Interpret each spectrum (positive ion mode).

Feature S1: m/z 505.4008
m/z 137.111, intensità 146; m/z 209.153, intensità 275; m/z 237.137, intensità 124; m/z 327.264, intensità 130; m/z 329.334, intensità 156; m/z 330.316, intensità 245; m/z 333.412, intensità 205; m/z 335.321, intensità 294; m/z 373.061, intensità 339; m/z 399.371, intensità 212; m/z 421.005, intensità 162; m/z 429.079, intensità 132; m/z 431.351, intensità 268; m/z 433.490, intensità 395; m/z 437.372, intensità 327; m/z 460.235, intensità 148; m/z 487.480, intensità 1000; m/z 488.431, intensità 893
Ion formula probably C30H53N2O4+. This scan alone may not settle the call. Much of the strong signal is not assigned to this ion. RT = 950 s

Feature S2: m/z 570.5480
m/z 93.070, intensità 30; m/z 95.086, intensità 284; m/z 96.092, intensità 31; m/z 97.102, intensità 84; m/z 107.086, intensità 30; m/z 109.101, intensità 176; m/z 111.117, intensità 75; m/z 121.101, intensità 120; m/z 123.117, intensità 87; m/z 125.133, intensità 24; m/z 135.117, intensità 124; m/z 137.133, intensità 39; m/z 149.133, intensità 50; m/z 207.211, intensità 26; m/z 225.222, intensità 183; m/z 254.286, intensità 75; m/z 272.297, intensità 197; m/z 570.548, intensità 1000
Low-mass fragments fit 149.133 C11H17+, 137.133 C10H17+, 135.117 C10H15+, 125.133 C9H17+, 123.117 C9H15+, 121.101 C9H13+, 111.117 C8H15+, 109.101 C8H13+, 107.086 C8H11+, 97.102 C7H13+, 95.086 C7H11+, 93.070 C7H9+. No confident formula. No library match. RT = 952 s

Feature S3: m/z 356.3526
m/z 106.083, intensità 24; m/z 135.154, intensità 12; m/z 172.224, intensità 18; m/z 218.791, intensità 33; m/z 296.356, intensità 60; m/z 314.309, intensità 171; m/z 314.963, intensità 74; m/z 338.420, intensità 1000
Ion formula probably C22H46NO2+. Much of the strong signal is not assigned to this ion. RT = 955 s

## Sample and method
Organism or sample type: Homo sapiens
MS platform: LTQ Orbitrap Velos
Sample: treatment: viral protein orf10 plasmid; strain: HEK293T; time: 48 h; material: cells
Study: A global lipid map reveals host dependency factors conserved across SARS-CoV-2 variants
